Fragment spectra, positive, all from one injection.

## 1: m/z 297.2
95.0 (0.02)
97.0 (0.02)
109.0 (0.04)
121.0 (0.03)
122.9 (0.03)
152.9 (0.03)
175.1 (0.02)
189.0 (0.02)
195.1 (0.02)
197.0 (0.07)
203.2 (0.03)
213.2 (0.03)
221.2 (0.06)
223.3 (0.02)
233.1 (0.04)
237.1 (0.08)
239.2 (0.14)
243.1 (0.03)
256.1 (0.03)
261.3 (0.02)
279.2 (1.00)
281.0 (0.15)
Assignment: Ion formula probably C18H33O3+. The call may need more than this one scan. Retention time: 93.2 min. CE 35.

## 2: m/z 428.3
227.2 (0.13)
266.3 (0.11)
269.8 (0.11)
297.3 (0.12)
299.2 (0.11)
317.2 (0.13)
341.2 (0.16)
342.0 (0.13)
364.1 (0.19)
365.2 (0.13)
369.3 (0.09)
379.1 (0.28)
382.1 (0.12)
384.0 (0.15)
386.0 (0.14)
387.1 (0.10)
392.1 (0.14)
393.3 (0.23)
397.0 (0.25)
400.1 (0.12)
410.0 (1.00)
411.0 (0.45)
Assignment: Ion formula probably C24H46NO5+. The call may need more than this one scan. Retention time: 94.5 min. CE 35.

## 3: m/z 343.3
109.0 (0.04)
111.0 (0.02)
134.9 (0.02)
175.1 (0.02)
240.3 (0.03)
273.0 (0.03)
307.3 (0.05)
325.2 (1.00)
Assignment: Ion formula probably C20H39O2S+. The call may need more than this one scan. Retention time: 95.7 min. CE 35.

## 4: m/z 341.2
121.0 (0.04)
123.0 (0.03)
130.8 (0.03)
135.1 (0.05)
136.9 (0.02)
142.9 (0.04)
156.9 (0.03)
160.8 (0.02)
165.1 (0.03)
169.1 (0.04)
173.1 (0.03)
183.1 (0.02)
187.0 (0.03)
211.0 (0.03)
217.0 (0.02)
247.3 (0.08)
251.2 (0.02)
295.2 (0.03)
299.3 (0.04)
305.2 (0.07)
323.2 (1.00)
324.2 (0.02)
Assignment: Ion formula probably C23H33O2+. The call may need more than this one scan. Retention time: 96.7 min. CE 35.

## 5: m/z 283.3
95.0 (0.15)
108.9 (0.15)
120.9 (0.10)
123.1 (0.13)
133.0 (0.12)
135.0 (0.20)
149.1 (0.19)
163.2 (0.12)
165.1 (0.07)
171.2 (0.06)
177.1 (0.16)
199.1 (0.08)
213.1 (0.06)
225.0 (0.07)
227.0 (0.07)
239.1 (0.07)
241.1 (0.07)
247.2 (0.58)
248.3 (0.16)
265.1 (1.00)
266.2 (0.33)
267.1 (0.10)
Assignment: Ion formula probably C18H35O2+. The call may need more than this one scan. Retention time: 96.4 min. CE 35.

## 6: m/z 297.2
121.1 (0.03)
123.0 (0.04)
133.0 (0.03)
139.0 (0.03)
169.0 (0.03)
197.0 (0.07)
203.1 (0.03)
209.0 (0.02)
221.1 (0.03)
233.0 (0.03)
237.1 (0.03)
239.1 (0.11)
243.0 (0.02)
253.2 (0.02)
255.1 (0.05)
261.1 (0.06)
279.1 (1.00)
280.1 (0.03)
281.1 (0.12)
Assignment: Ion formula probably C18H33O3+. The call may need more than this one scan. Retention time: 95.4 min. CE 35.

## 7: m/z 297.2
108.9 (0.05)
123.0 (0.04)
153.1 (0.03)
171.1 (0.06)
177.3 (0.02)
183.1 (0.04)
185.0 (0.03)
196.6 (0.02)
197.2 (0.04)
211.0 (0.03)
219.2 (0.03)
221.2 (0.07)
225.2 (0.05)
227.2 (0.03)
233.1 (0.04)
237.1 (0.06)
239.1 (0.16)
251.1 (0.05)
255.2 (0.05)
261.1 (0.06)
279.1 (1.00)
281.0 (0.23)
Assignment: Ion formula probably C18H33O3+. The call may need more than this one scan. Retention time: 90.3 min. CE 35.

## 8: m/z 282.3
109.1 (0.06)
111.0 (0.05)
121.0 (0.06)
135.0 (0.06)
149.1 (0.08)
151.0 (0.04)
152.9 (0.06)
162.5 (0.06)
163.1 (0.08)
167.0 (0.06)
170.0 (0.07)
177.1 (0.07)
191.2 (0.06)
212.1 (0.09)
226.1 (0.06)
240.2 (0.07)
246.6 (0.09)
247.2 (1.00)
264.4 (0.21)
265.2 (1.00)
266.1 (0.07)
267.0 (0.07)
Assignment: Ion formula probably C18H36NO+. The call may need more than this one scan. Retention time: 95.0 min. CE 35.

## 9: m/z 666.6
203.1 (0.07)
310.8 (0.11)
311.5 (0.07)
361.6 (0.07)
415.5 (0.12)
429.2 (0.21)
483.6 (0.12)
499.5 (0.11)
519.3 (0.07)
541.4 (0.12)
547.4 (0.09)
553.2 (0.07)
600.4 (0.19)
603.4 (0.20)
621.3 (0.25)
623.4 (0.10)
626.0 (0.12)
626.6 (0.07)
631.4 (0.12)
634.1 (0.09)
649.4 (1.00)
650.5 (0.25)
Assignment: Ion formula probably C41H80NO5+. The call may need more than this one scan. Retention time: 94.9 min. CE 35.

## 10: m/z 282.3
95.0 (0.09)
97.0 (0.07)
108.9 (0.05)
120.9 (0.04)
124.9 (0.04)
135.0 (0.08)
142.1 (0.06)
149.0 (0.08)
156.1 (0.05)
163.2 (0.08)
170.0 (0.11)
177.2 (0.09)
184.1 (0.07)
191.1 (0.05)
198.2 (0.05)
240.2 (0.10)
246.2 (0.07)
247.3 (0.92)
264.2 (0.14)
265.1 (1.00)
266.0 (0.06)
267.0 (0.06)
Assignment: Ion formula probably C18H36NO+. The call may need more than this one scan. Retention time: 95.5 min. CE 35.

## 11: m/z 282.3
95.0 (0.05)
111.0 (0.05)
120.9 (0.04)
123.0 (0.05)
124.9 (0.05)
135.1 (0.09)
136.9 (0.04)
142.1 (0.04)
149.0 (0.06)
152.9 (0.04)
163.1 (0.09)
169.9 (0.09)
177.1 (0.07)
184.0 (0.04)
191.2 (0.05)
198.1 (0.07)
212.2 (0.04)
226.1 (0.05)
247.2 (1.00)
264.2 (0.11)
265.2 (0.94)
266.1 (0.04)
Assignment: Ion formula probably C18H36NO+. The call may need more than this one scan. Retention time: 94.4 min. CE 35.

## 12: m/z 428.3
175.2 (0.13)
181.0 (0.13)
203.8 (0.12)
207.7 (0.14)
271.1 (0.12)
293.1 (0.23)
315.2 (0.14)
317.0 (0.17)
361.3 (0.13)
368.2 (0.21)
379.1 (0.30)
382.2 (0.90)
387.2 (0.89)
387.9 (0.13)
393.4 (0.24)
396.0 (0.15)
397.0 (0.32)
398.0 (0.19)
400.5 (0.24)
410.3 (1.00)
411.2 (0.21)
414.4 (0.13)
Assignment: Ion formula probably C24H46NO5+. The call may need more than this one scan. Retention time: 95.4 min. CE 35.

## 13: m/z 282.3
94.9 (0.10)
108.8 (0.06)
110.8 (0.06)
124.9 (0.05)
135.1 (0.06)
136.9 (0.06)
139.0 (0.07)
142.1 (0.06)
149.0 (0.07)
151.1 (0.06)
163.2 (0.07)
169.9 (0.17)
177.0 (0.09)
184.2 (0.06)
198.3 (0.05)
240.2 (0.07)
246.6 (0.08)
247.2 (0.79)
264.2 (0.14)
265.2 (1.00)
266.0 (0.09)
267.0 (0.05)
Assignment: Ion formula probably C18H36NO+. The call may need more than this one scan. Retention time: 96.4 min. CE 35.

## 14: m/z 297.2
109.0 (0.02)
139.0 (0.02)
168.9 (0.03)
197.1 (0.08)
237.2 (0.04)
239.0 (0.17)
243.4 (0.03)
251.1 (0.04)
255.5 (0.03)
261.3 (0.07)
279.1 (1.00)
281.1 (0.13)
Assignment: Ion formula probably C18H33O3+. The call may need more than this one scan. Retention time: 96.3 min. CE 35.

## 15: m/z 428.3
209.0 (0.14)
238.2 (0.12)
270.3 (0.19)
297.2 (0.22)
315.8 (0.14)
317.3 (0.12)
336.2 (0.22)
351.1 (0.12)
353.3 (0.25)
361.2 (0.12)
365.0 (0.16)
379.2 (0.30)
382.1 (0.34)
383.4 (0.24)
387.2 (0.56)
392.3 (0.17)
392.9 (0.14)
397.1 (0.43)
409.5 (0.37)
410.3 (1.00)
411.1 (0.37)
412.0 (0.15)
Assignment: Ion formula probably C24H46NO5+. The call may need more than this one scan. Retention time: 95.0 min. CE 35.

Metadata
MS platform: LTQ-FT (Thermo Fisher Scientific)
Sample metadata: a blank or control run
Dataset: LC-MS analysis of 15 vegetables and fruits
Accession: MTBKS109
